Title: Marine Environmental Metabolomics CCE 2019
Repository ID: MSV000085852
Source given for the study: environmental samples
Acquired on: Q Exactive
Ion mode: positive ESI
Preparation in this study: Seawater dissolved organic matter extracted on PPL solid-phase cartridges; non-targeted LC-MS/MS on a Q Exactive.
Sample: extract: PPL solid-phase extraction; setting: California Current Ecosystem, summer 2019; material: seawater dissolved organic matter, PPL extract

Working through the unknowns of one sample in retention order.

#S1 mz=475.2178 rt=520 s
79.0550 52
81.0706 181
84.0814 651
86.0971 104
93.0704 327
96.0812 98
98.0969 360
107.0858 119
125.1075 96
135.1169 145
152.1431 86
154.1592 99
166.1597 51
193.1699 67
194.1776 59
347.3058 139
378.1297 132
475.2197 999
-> By mass alone: 166.1597 C11H20N+, 154.1592 C10H20N+, 135.1169 C10H15+, 125.1075 C7H13N2+, 107.0858 C8H11+, 98.0969 C6H12N+, 96.0812 C6H10N+, 93.0704 C7H9+, 86.0971 C5H12N+, 84.0814 C5H10N+, 81.0706 C6H9+. No confident formula. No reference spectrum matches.

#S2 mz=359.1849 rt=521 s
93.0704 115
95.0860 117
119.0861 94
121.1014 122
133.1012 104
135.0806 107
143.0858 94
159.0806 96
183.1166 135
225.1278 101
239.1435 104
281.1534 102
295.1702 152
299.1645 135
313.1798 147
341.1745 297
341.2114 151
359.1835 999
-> Neutral losses: H2O to 341.1745, CH2O2 to 313.1798, C2H4O2 to 299.1645, CH2O2 + H2O to 295.1702. By mass alone: 159.0806 C11H11O+, 143.0858 C11H11+, 135.0806 C9H11O+, 133.1012 C10H13+, 121.1014 C9H13+, 119.0861 C9H11+, 95.0860 C7H11+, 93.0704 C7H9+. No confident formula. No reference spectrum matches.

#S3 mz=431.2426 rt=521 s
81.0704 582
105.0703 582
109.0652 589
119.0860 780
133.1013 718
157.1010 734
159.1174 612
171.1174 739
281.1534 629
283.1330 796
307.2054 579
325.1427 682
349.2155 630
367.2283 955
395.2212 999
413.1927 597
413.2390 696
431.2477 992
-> C25H35O6+; most likely C25H34O6 as [M+H]+. No structure assigned.
Chance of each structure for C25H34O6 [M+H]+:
  Ganodernoid B, CC(C(=O)O)C1CC(=O)C2(C)C3=C(C(=O)CC12C)C1(C)CCC(=O)C(C)(C)C1CC3O: 0.15
  CC1(C)OC(=O)CCC2(C)C1CCC13CC4(C)C(=O)C(C)(CC21)C31COC(=O)C1C4O (in silico): 0.03
  C=C1C2(C)CC3C4(C)CCC(=O)OC(C)(C)C4CCC3(C)C13C(=O)OC(C)C3(O)C2=O (in silico): 0.03
  none of these: 0.79
Assigned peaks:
  81.0704 C6H9+
  105.0703 C8H9+
  109.0652 C7H9O+
  119.0860 C9H11+
  133.1013 C10H13+
  157.1010 C12H13+
  159.1174 C12H15+
  171.1174 C13H15+
  283.1330 C18H19O3+
  367.2283 C24H31O3+
  431.2477 C25H35O6+ precursor

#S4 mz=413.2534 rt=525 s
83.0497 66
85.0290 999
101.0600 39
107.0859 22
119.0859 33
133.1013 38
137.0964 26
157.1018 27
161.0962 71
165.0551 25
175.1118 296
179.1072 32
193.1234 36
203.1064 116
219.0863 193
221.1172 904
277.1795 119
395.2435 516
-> C22H37O7+; most likely C22H36O7 as [M+H]+. No structure assigned.
Assigned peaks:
  83.0497 C5H7O+
  85.0290 C4H5O2+
  161.0962 C11H13O+
  175.1118 C12H15O+
  203.1064 C13H15O2+
  219.0863 C9H15O6+
  221.1172 C13H17O3+
  395.2435 C22H35O6+

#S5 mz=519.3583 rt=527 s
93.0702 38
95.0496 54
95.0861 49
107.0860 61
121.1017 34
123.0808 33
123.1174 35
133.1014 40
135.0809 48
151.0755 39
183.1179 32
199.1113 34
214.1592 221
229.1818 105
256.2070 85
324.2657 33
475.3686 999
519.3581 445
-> Ion formula probably C33H47N2O3+.
Assigned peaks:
  95.0496 C6H7O+
  95.0861 C7H11+
  107.0860 C8H11+
  133.1014 C10H13+
  135.0809 C9H11O+
  214.1592 C15H20N+
  256.2070 C18H26N+
  475.3686 C32H47N2O+
  519.3581 C33H47N2O3+ precursor

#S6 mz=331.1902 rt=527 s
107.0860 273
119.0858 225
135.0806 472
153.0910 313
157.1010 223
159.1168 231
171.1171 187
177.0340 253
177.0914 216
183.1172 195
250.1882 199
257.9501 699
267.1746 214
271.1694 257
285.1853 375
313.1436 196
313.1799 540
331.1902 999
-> Ion formula C20H27O4+; adduct and structure open.
Assigned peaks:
  107.0860 C8H11+
  119.0858 C9H11+
  135.0806 C9H11O+
  153.0910 C9H13O2+
  157.1010 C12H13+
  159.1168 C12H15+
  171.1171 C13H15+
  177.0914 C11H13O2+
  183.1172 C14H15+
  267.1746 C19H23O+
  271.1694 C18H23O2+
  285.1853 C19H25O2+
  331.1902 C20H27O4+ precursor

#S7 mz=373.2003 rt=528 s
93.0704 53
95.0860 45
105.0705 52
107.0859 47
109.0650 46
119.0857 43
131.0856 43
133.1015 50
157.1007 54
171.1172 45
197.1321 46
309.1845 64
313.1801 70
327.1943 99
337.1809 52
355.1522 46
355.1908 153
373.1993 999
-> Neutral losses: H2O to 355.1908, 2 H2O to 337.1809, C2H4O2 to 313.1801, CH2O2 + H2O to 309.1845. By mass alone: 171.1172 C13H15+, 133.1015 C10H13+, 131.0856 C10H11+, 119.0857 C9H11+, 109.0650 C7H9O+, 107.0859 C8H11+, 105.0705 C8H9+, 95.0860 C7H11+, 93.0704 C7H9+. No confident formula. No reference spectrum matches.

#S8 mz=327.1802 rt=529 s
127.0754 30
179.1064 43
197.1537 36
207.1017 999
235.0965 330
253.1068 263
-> C17H27O6+; most likely C17H26O6 as [M+H]+. No structure assigned.
Assigned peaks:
  179.1064 C11H15O2+
  207.1017 C12H15O3+

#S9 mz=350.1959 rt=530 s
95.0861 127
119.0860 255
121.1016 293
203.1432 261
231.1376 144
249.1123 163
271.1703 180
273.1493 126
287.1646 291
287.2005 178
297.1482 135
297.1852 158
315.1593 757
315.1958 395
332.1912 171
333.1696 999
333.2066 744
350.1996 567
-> Neutral losses: NH3 to 333.1696, H2O + NH3 to 315.1593. By mass alone: 121.1016 C9H13+, 119.0860 C9H11+, 95.0861 C7H11+. No confident formula. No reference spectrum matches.

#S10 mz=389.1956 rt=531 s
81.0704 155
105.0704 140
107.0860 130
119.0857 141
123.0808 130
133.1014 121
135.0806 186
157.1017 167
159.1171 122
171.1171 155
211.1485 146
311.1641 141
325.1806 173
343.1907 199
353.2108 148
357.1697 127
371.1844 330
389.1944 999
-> Neutral losses: CH4O to 357.1697, CH2O2 to 343.1907, CH2O2 + H2O to 325.1806. By mass alone: 171.1171 C13H15+, 159.1171 C12H15+, 157.1017 C12H13+, 135.0806 C9H11O+, 133.1014 C10H13+, 123.0808 C8H11O+, 119.0857 C9H11+, 107.0860 C8H11+, 105.0704 C8H9+, 81.0704 C6H9+. No confident formula. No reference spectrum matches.

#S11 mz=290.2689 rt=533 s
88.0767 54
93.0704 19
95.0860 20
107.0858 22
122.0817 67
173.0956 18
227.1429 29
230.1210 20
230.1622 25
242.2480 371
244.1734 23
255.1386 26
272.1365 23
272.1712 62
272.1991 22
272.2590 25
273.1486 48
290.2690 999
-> C16H36NO3+; most likely C16H35NO3 as [M+H]+. No structure assigned.
Chance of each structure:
  16-hydroxypalmitic acid, O=C(O)CCCCCCCCCCCCCCCO as [M+NH4]+: 0.09
  N,N-bis(2-hydroxyethyl)dodecan-1-amine oxide, CCCCCCCCCCCC[N+]([O-])(CCO)CCO as [M+H]+: 0.05
  none of these: 0.86
Assigned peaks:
  88.0767 C4H10NO+
  93.0704 C7H9+
  95.0860 C7H11+
  107.0858 C8H11+
  122.0817 C4H12NO3+
  242.2480 C15H32NO+
  272.2590 C16H34NO2+
  290.2690 C16H36NO3+ precursor

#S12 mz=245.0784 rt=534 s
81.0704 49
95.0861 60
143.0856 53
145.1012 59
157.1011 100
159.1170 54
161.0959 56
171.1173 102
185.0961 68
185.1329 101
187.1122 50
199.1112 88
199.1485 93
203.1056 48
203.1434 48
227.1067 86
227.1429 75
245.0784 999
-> Ion formula probably C12H14NaO4+.

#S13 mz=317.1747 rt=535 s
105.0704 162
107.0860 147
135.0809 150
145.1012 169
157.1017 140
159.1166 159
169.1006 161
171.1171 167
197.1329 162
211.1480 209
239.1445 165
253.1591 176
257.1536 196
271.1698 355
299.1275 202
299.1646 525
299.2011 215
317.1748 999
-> C19H25O4+; most likely C19H24O4 as [M+H]+. No structure assigned.
Assigned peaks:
  105.0704 C8H9+
  107.0860 C8H11+
  135.0809 C9H11O+
  145.1012 C11H13+
  157.1017 C12H13+
  159.1166 C12H15+
  171.1171 C13H15+
  197.1329 C15H17+
  211.1480 C16H19+
  239.1445 C17H19O+
  253.1591 C18H21O+
  257.1536 C17H21O2+
  271.1698 C18H23O2+
  299.1646 C19H23O3+
  317.1748 C19H25O4+ precursor

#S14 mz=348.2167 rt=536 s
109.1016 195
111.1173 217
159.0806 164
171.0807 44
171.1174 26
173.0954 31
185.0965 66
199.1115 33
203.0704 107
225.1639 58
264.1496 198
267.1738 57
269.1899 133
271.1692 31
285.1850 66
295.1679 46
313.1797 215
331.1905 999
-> C20H30NO4+; most likely C20H26O4 as [M+NH4]+. No structure assigned.

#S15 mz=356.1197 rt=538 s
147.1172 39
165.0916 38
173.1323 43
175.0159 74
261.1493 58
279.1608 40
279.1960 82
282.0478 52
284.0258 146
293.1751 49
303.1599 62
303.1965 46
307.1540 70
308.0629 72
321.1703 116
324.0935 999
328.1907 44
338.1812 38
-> Neutral losses: CH4O to 324.0935. Candidate ion formulas, none certain: C13H26NO6S2+ (score 0.14, explains 44%). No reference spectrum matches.

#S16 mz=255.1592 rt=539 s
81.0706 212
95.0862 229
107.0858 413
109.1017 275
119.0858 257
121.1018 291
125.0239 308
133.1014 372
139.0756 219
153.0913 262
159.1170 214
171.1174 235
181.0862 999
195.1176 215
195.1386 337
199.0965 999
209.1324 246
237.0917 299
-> C14H23O4+; most likely C14H22O4 as [M+H]+. No structure assigned.
Assigned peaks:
  81.0706 C6H9+
  95.0862 C7H11+
  107.0858 C8H11+
  109.1017 C8H13+
  119.0858 C9H11+
  121.1018 C9H13+
  125.0239 C6H5O3+
  133.1014 C10H13+
  139.0756 C8H11O2+
  153.0913 C9H13O2+
  159.1170 C12H15+
  171.1174 C13H15+
  181.0862 C10H13O3+
  195.1386 C12H19O2+
  199.0965 C10H15O4+

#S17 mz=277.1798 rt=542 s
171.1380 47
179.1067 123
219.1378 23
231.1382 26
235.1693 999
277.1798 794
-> C17H25O3+; most likely C17H24O3 as [M+H]+. No structure assigned.
Chance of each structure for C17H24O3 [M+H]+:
  (3,6-ditert-butyl-2-formylphenyl) acetate, CC(=O)Oc1c(C(C)(C)C)ccc(C(C)(C)C)c1C=O: 0.09
  (2,6-ditert-butyl-4-formylphenyl) acetate, CC(=O)Oc1c(C(C)(C)C)cc(C=O)cc1C(C)(C)C: 0.04
  CC(=O)OC=C1C=C(C(C)(C)C)C(=O)C(C(C)(C)C)=C1: 0.03
  none of these: 0.84
Assigned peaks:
  171.1380 C10H19O2+
  179.1067 C11H15O2+
  235.1693 C15H23O2+
  277.1798 C17H25O3+ precursor

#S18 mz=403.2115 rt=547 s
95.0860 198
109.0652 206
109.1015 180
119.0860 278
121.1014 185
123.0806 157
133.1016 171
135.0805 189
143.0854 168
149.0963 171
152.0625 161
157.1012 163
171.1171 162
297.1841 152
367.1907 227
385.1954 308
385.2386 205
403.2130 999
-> C23H31O6+; most likely C23H30O6 as [M+H]+. No structure assigned.
Assigned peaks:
  95.0860 C7H11+
  109.0652 C7H9O+
  109.1015 C8H13+
  119.0860 C9H11+
  121.1014 C9H13+
  123.0806 C8H11O+
  133.1016 C10H13+
  135.0805 C9H11O+
  143.0854 C11H11+
  149.0963 C10H13O+
  152.0625 C12H8+•
  157.1012 C12H13+
  171.1171 C13H15+
  367.1907 C23H27O4+
  403.2130 C23H31O6+ precursor

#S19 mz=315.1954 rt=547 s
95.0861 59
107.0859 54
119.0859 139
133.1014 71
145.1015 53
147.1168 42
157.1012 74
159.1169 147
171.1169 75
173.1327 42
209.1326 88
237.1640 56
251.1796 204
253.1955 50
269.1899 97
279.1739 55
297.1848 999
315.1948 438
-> Ion formula C20H27O3+; adduct and structure open.

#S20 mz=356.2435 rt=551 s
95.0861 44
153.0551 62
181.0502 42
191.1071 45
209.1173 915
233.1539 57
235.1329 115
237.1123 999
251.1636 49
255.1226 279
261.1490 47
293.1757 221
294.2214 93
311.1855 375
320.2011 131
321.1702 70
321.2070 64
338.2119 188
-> C19H34NO5+; most likely C19H30O5 as [M+NH4]+. No structure assigned.
Assigned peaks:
  95.0861 C7H11+
  153.0551 C8H9O3+
  181.0502 C9H9O4+
  191.1071 C12H15O2+
  209.1173 C12H17O3+
  255.1226 C13H19O5+
  261.1490 C16H21O3+
  293.1757 C17H25O4+
  311.1855 C17H27O5+

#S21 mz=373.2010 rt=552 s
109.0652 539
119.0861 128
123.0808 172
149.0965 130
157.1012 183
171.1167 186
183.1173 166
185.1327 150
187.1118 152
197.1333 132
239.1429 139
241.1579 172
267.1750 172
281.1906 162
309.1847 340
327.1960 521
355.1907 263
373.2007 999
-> C22H29O5+; most likely C22H28O5 as [M+H]+. No structure assigned.
Assigned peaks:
  109.0652 C7H9O+
  119.0861 C9H11+
  123.0808 C8H11O+
  149.0965 C10H13O+
  157.1012 C12H13+
  171.1167 C13H15+
  183.1173 C14H15+
  185.1327 C14H17+
  187.1118 C13H15O+
  197.1333 C15H17+
  267.1750 C19H23O+
  281.1906 C20H25O+
  327.1960 C21H27O3+
  355.1907 C22H27O4+
  373.2007 C22H29O5+ precursor

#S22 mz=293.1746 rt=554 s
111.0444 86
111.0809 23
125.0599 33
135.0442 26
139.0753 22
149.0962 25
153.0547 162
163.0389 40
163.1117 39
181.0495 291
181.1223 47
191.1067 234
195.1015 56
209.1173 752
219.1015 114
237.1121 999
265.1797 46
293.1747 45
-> C17H25O4+; most likely C17H24O4 as [M+H]+. No structure assigned.
Assigned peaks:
  111.0444 C6H7O2+
  153.0547 C8H9O3+
  181.0495 C9H9O4+
  181.1223 C11H17O2+
  191.1067 C12H15O2+
  195.1015 C11H15O3+
  209.1173 C12H17O3+
  219.1015 C13H15O3+
  237.1121 C13H17O4+
  293.1747 C17H25O4+ precursor

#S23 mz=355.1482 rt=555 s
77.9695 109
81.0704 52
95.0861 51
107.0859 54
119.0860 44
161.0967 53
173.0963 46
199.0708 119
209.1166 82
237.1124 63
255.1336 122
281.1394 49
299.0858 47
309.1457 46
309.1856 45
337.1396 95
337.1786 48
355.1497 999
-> Neutral losses: H2O to 337.1396, C4H8 to 299.0858. By mass alone: 119.0860 C9H11+, 107.0859 C8H11+, 95.0861 C7H11+, 81.0704 C6H9+. No confident formula. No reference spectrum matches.

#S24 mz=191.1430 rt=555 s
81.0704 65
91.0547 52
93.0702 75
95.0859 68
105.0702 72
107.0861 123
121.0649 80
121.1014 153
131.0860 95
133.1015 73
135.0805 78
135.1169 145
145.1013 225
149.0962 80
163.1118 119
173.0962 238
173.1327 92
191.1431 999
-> Ion formula C13H19O+; adduct and structure open.
Assigned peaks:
  81.0704 C6H9+
  91.0547 C7H7+
  93.0702 C7H9+
  95.0859 C7H11+
  105.0702 C8H9+
  107.0861 C8H11+
  121.0649 C8H9O+
  121.1014 C9H13+
  131.0860 C10H11+
  133.1015 C10H13+
  135.0805 C9H11O+
  135.1169 C10H15+
  145.1013 C11H13+
  149.0962 C10H13O+
  163.1118 C11H15O+
  173.1327 C13H17+
  191.1431 C13H19O+ precursor

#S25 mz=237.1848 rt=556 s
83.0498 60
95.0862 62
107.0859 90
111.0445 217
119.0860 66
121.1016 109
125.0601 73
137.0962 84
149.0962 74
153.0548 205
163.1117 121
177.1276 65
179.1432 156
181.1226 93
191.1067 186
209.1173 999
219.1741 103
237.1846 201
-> C15H25O2+; most likely C15H24O2 as [M+H]+. No structure assigned. Some main peaks are unassigned, so the spectrum may be mixed.
